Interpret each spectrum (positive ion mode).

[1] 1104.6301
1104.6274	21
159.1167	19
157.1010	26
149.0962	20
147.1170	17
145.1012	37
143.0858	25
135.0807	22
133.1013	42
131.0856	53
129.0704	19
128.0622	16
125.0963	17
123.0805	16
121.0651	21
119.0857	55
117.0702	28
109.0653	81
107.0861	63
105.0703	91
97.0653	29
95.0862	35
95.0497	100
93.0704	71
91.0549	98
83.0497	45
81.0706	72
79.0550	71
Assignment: Fragments with one fitting formula: 159.1167 C12H15+, 157.1010 C12H13+, 147.1170 C11H15+, 145.1012 C11H13+, 143.0858 C11H11+, 131.0856 C10H11+, 129.0704 C10H9+, 119.0857 C9H11+, 117.0702 C9H9+, 109.0653 C7H9O+, 107.0861 C8H11+, 105.0703 C8H9+, 97.0653 C6H9O+, 95.0862 C7H11+, 95.0497 C6H7O+, 93.0704 C7H9+, 91.0549 C7H7+, 83.0497 C5H7O+, 81.0706 C6H9+, 79.0550 C6H7+. Possible markers: 91.0549 (benzyl or tropylium). tR 3.4 min.

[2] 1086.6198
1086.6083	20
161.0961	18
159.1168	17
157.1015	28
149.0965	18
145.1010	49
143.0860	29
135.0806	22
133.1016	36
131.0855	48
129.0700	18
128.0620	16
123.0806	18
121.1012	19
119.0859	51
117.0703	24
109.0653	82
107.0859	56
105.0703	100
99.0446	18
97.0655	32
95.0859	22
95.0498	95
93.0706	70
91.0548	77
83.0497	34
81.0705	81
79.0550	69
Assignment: Fragments with one fitting formula: 159.1168 C12H15+, 157.1015 C12H13+, 145.1010 C11H13+, 143.0860 C11H11+, 131.0855 C10H11+, 129.0700 C10H9+, 119.0859 C9H11+, 117.0703 C9H9+, 109.0653 C7H9O+, 107.0859 C8H11+, 105.0703 C8H9+, 99.0446 C5H7O2+, 97.0655 C6H9O+, 95.0859 C7H11+, 95.0498 C6H7O+, 93.0706 C7H9+, 91.0548 C7H7+, 83.0497 C5H7O+, 81.0705 C6H9+, 79.0550 C6H7+. Possible markers: 91.0548 (benzyl or tropylium). tR 3.5 min.

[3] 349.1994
349.1994	100	C18H30NaO5+ (precursor)
332.1953	9
331.1902	22	C18H28NaO4+
313.1801	8
303.1566	27	C16H24NaO4+
261.1452	7
247.1305	19	C13H20NaO3+
207.0988	55
161.0963	6	C11H13O+
149.0963	5	C10H13O+
145.1010	16	C11H13+
135.0800	6	C9H11O+
131.0857	7	C10H11+
121.0647	6	C8H9O+
119.0858	19	C9H11+
109.1015	5	C8H13+
109.0652	9	C7H9O+
107.0859	10	C8H11+
105.0704	6	C8H9+
95.0860	7	C7H11+
95.0499	23	C6H7O+
93.0705	6	C7H9+
91.0546	6	C7H7+
83.0496	9	C5H7O+
81.0706	9	C6H9+
79.0551	7	C6H7+
71.0501	5	C4H7O+
67.0550	9	C5H7+
Assignment: Ion C18H30NaO5+, likely [M+Na]+ of C18H30O5; structure open. (p = 0.91). tR 3.5 min.

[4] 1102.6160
157.1016	30	C12H13+
149.0968	21	C10H13O+
145.1011	47	C11H13+
143.0856	28	C11H11+
142.0782	21	C11H10+•
141.0704	12	C11H9+
135.0810	28	C9H11O+
133.1014	35
131.0857	44	C10H11+
129.0703	23	C10H9+
128.0620	21	C10H8+•
123.0808	12	C8H11O+
121.1014	12
119.0858	51	C9H11+
117.0706	38	C9H9+
115.0546	12	C9H7+
109.1016	12	C8H13+
109.0653	91	C7H9O+
107.0860	51	C8H11+
105.0705	99	C8H9+
97.0653	31	C6H9O+
95.0862	37	C7H11+
95.0497	88	C6H7O+
93.0706	81	C7H9+
91.0550	100	C7H7+
83.0500	42	C5H7O+
81.0706	69	C6H9+
79.0551	78	C6H7+
Assignment: Ion C55H92NO21+, likely [M+NH4]+ of C55H88O21; structure open. (p = 0.87). tR 3.5 min.

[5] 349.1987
349.1990	100	C18H30NaO5+ (precursor)
331.1883	9	C18H28NaO4+
303.1582	3	C16H24NaO4+
262.1534	20
247.1305	11	C13H20NaO3+
232.0062	2
219.1361	3	C12H20NaO2+
207.0997	9	C10H16NaO3+
177.0921	2	C11H13O2+
165.0892	4	C8H14NaO2+
163.0738	3	C8H12NaO2+
149.0956	2
145.1010	4	C11H13+
135.0804	3	C9H11O+
133.0628	11	C7H10NaO+
131.0860	3	C10H11+
120.0548	3
119.0858	3	C9H11+
105.0703	5	C8H9+
99.0446	2	C5H7O2+
95.0499	4	C6H7O+
93.0705	5	C7H9+
93.0317	5	C4H6NaO+
91.9792	5
91.0545	3	C7H7+
82.0034	3
81.0706	2	C6H9+
55.0554	2	C4H7+
Assignment: Ion formula probably C18H30NaO5+. (p = 0.53). tR 3.5 min.

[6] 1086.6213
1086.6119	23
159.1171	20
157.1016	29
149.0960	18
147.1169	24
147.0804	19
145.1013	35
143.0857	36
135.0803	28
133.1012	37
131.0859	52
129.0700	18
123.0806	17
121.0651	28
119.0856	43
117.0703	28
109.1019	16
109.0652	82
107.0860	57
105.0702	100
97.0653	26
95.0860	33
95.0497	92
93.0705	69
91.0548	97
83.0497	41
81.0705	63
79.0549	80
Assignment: Fragments with one fitting formula: 159.1171 C12H15+, 157.1016 C12H13+, 147.1169 C11H15+, 145.1013 C11H13+, 143.0857 C11H11+, 131.0859 C10H11+, 129.0700 C10H9+, 119.0856 C9H11+, 117.0703 C9H9+, 109.1019 C8H13+, 109.0652 C7H9O+, 107.0860 C8H11+, 105.0702 C8H9+, 97.0653 C6H9O+, 95.0860 C7H11+, 95.0497 C6H7O+, 93.0705 C7H9+, 91.0548 C7H7+, 83.0497 C5H7O+, 81.0705 C6H9+, 79.0549 C6H7+. Possible markers: 91.0548 (benzyl or tropylium). tR 3.5 min.

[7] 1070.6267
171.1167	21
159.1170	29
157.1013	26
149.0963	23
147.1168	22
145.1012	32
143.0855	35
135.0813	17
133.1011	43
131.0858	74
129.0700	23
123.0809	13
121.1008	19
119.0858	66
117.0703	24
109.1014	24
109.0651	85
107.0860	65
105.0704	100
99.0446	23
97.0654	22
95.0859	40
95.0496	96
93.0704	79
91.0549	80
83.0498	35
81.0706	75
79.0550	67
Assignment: Fragments with one fitting formula: 171.1167 C13H15+, 159.1170 C12H15+, 157.1013 C12H13+, 147.1168 C11H15+, 145.1012 C11H13+, 143.0855 C11H11+, 135.0813 C9H11O+, 131.0858 C10H11+, 129.0700 C10H9+, 123.0809 C8H11O+, 119.0858 C9H11+, 117.0703 C9H9+, 109.1014 C8H13+, 107.0860 C8H11+, 105.0704 C8H9+, 99.0446 C5H7O2+, 97.0654 C6H9O+, 95.0859 C7H11+, 95.0496 C6H7O+, 93.0704 C7H9+, 91.0549 C7H7+, 83.0498 C5H7O+, 81.0706 C6H9+, 79.0550 C6H7+. Possible markers: 91.0549 (benzyl or tropylium). tR 3.5 min.

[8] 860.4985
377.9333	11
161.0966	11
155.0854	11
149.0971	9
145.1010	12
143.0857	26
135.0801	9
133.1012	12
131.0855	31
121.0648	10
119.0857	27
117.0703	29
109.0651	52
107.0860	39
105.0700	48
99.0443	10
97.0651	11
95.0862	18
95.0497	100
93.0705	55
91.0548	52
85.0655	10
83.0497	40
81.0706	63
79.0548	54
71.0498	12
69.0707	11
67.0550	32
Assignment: Fragments with one fitting formula: 155.0854 C12H11+, 149.0971 C10H13O+, 145.1010 C11H13+, 143.0857 C11H11+, 131.0855 C10H11+, 119.0857 C9H11+, 117.0703 C9H9+, 107.0860 C8H11+, 105.0700 C8H9+, 95.0862 C7H11+, 95.0497 C6H7O+, 93.0705 C7H9+, 91.0548 C7H7+, 85.0655 C5H9O+, 83.0497 C5H7O+, 81.0706 C6H9+, 79.0548 C6H7+, 71.0498 C4H7O+, 69.0707 C5H9+, 67.0550 C5H7+. Possible markers: 91.0548 (benzyl or tropylium). tR 3.5 min.

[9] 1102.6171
1102.6129	49	C55H92NO21+ (precursor)
169.1010	17	C13H13+
159.1171	19	C12H15+
157.1011	22	C12H13+
149.0963	23	C10H13O+
147.0801	18	C10H11O+
145.1013	38	C11H13+
143.0859	31	C11H11+
135.0804	30	C9H11O+
133.1013	39
131.0857	55	C10H11+
129.0701	18	C10H9+
123.0810	17	C8H11O+
121.0650	22	C8H9O+
119.0858	41	C9H11+
117.0699	25	C9H9+
109.0651	79	C7H9O+
107.0859	53	C8H11+
105.0703	85	C8H9+
105.0452	9
97.0652	27	C6H9O+
95.0863	37	C7H11+
95.0496	97	C6H7O+
93.0704	68	C7H9+
91.0548	100	C7H7+
83.0498	43	C5H7O+
81.0706	69	C6H9+
79.0549	61	C6H7+
Assignment: Ion C55H92NO21+, likely [M+NH4]+ of C55H88O21; structure open. (p = 0.87). tR 3.5 min.

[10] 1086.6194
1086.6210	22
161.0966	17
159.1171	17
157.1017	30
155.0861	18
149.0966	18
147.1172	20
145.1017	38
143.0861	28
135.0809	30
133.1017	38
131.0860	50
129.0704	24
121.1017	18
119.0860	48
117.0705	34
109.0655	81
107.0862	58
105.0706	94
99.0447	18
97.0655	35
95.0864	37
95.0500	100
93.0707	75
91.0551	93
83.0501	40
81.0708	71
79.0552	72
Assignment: Fragments with one fitting formula: 159.1171 C12H15+, 157.1017 C12H13+, 155.0861 C12H11+, 149.0966 C10H13O+, 147.1172 C11H15+, 145.1017 C11H13+, 143.0861 C11H11+, 131.0860 C10H11+, 129.0704 C10H9+, 119.0860 C9H11+, 117.0705 C9H9+, 109.0655 C7H9O+, 107.0862 C8H11+, 105.0706 C8H9+, 99.0447 C5H7O2+, 97.0655 C6H9O+, 95.0864 C7H11+, 95.0500 C6H7O+, 93.0707 C7H9+, 91.0551 C7H7+, 83.0501 C5H7O+, 81.0708 C6H9+, 79.0552 C6H7+. Possible markers: 91.0551 (benzyl or tropylium). tR 3.5 min.

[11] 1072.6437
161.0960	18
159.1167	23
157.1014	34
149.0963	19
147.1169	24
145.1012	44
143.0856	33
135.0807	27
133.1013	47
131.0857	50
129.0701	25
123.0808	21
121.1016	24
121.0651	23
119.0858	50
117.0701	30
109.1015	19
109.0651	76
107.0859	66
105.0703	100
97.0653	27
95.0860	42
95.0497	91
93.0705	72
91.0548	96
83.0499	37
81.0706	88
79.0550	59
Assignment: Fragments with one fitting formula: 159.1167 C12H15+, 157.1014 C12H13+, 147.1169 C11H15+, 145.1012 C11H13+, 143.0856 C11H11+, 131.0857 C10H11+, 129.0701 C10H9+, 119.0858 C9H11+, 117.0701 C9H9+, 109.1015 C8H13+, 107.0859 C8H11+, 105.0703 C8H9+, 97.0653 C6H9O+, 95.0860 C7H11+, 95.0497 C6H7O+, 93.0705 C7H9+, 91.0548 C7H7+, 83.0499 C5H7O+, 81.0706 C6H9+, 79.0550 C6H7+. Possible markers: 91.0548 (benzyl or tropylium). tR 3.6 min.

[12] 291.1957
291.1949	100	C18H27O3+ (precursor)
273.1841	61
171.1167	17	C13H15+
161.0961	16	C11H13O+
157.1006	23
149.0957	30	C10H13O+
147.1164	17	C11H15+
147.0804	17	C10H11O+
145.1008	25	C11H13+
135.0799	20
133.1010	26
131.0853	37	C10H11+
129.0699	17	C10H9+
121.0648	23	C8H9O+
119.0857	34	C9H11+
109.1015	25	C8H13+
109.0649	25	C7H9O+
107.0858	27	C8H11+
107.0494	17	C7H7O+
105.0702	37	C8H9+
95.0861	28	C7H11+
95.0496	23	C6H7O+
93.0703	46	C7H9+
91.0546	30	C7H7+
81.0704	47	C6H9+
79.0549	33	C6H7+
69.0706	28	C5H9+
67.0549	21	C5H7+
Assignment: Composition C18H27O3+; not identified further. (p = 1.00). tR 3.6 min.

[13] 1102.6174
1102.6080	34	C55H92NO21+ (precursor)
159.1167	17	C12H15+
157.1008	24	C12H13+
149.0958	21	C10H13O+
147.0802	18	C10H11O+
145.1008	34	C11H13+
143.0851	25	C11H11+
142.0777	21	C11H10+•
135.0805	32	C9H11O+
133.1008	29
131.0853	62	C10H11+
129.0696	23	C10H9+
123.0805	21	C8H11O+
121.0648	16	C8H9O+
119.0854	39	C9H11+
117.0694	29	C9H9+
109.0650	81	C7H9O+
107.0857	52	C8H11+
105.0701	80	C8H9+
99.0442	16	C5H7O2+
97.0651	34	C6H9O+
95.0861	35	C7H11+
95.0495	95	C6H7O+
93.0703	69	C7H9+
91.0546	100	C7H7+
83.0496	46	C5H7O+
81.0705	68	C6H9+
79.0549	76	C6H7+
Assignment: Ion C55H92NO21+, likely [M+NH4]+ of C55H88O21; structure open. (p = 0.87). tR 3.6 min.

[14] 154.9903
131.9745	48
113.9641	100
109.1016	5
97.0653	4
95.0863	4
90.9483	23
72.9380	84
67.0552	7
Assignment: Likely inorganic or metal-containing ion. (p = 0.80). tR 3.6 min.

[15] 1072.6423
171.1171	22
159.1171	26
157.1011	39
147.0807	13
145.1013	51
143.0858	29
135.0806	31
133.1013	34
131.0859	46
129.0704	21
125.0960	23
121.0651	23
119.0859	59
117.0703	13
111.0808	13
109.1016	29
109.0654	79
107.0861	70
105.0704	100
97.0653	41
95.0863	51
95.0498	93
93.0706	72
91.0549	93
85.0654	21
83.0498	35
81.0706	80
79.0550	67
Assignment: Fragments with one fitting formula: 171.1171 C13H15+, 159.1171 C12H15+, 157.1011 C12H13+, 145.1013 C11H13+, 143.0858 C11H11+, 131.0859 C10H11+, 129.0704 C10H9+, 119.0859 C9H11+, 117.0703 C9H9+, 109.1016 C8H13+, 109.0654 C7H9O+, 107.0861 C8H11+, 105.0704 C8H9+, 97.0653 C6H9O+, 95.0863 C7H11+, 95.0498 C6H7O+, 93.0706 C7H9+, 91.0549 C7H7+, 85.0654 C5H9O+, 83.0498 C5H7O+, 81.0706 C6H9+, 79.0550 C6H7+. Possible markers: 91.0549 (benzyl or tropylium). tR 3.6 min.

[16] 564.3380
351.2529	100	C21H35O4+
349.2372	32
309.2072	39	C18H29O4+
275.2013	26	C18H27O2+
269.1744	65	C15H25O4+
259.2057	89	C18H27O+
241.1952	28	C18H25+
185.1327	26	C14H17+
161.1325	28	C12H17+
159.1172	51	C12H15+
157.1013	26	C12H13+
149.1326	27	C11H17+
147.1171	54	C11H15+
145.1010	37	C11H13+
135.1170	44	C10H15+
133.1012	83
131.0860	56	C10H11+
121.1016	62
119.0862	65	C9H11+
117.0703	35	C9H9+
107.0863	61	C8H11+
105.0703	75	C8H9+
95.0861	62	C7H11+
93.0705	88	C7H9+
91.0551	69	C7H7+
81.0706	92	C6H9+
79.0551	53	C6H7+
67.0552	48	C5H7+
Assignment: Ion C27H50NO11+, likely [M+NH4]+ of C27H46O11; structure open. (p = 0.81). tR 3.6 min.

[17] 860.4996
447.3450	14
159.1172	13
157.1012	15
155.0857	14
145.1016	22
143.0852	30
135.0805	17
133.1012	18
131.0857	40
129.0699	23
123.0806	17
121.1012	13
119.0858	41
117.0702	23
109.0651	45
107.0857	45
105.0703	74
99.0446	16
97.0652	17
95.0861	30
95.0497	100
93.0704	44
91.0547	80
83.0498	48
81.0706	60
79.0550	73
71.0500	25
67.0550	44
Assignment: Fragments with one fitting formula: 159.1172 C12H15+, 157.1012 C12H13+, 155.0857 C12H11+, 145.1016 C11H13+, 143.0852 C11H11+, 131.0857 C10H11+, 129.0699 C10H9+, 119.0858 C9H11+, 117.0702 C9H9+, 107.0857 C8H11+, 105.0703 C8H9+, 99.0446 C5H7O2+, 97.0652 C6H9O+, 95.0861 C7H11+, 95.0497 C6H7O+, 93.0704 C7H9+, 91.0547 C7H7+, 83.0498 C5H7O+, 81.0706 C6H9+, 79.0550 C6H7+, 71.0500 C4H7O+, 67.0550 C5H7+. Possible markers: 91.0547 (benzyl or tropylium). tR 3.6 min.

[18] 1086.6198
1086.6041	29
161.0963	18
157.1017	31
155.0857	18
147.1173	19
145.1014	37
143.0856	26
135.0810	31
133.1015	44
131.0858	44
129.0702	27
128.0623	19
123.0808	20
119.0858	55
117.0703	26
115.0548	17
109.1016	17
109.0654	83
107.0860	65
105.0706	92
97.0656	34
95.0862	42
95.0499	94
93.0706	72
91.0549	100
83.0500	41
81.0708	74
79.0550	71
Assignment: Fragments with one fitting formula: 157.1017 C12H13+, 155.0857 C12H11+, 147.1173 C11H15+, 145.1014 C11H13+, 143.0856 C11H11+, 135.0810 C9H11O+, 131.0858 C10H11+, 129.0702 C10H9+, 119.0858 C9H11+, 117.0703 C9H9+, 115.0548 C9H7+, 109.1016 C8H13+, 109.0654 C7H9O+, 107.0860 C8H11+, 105.0706 C8H9+, 97.0656 C6H9O+, 95.0862 C7H11+, 95.0499 C6H7O+, 93.0706 C7H9+, 91.0549 C7H7+, 83.0500 C5H7O+, 81.0708 C6H9+, 79.0550 C6H7+. Possible markers: 91.0549 (benzyl or tropylium). tR 3.6 min.

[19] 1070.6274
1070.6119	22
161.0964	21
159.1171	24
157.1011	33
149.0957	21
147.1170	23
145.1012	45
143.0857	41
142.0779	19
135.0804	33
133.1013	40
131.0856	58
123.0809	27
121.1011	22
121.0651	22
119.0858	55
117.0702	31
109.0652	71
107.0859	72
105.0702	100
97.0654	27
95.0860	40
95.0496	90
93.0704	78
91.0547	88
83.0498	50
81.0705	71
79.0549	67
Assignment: Fragments with one fitting formula: 159.1171 C12H15+, 157.1011 C12H13+, 147.1170 C11H15+, 145.1012 C11H13+, 143.0857 C11H11+, 131.0856 C10H11+, 123.0809 C8H11O+, 119.0858 C9H11+, 117.0702 C9H9+, 107.0859 C8H11+, 105.0702 C8H9+, 97.0654 C6H9O+, 95.0860 C7H11+, 95.0496 C6H7O+, 93.0704 C7H9+, 91.0547 C7H7+, 83.0498 C5H7O+, 81.0705 C6H9+, 79.0549 C6H7+. Possible markers: 91.0547 (benzyl or tropylium). tR 3.6 min.

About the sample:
Organism: Jatropha mahafalensis
Acquired on: Q Exactive
Extract: ethyl acetate (100%)
Method: Q Exactive, reverse phase C18, ESI positive
Material: leaves
Dataset: sdiv ecometabolomics toydataset
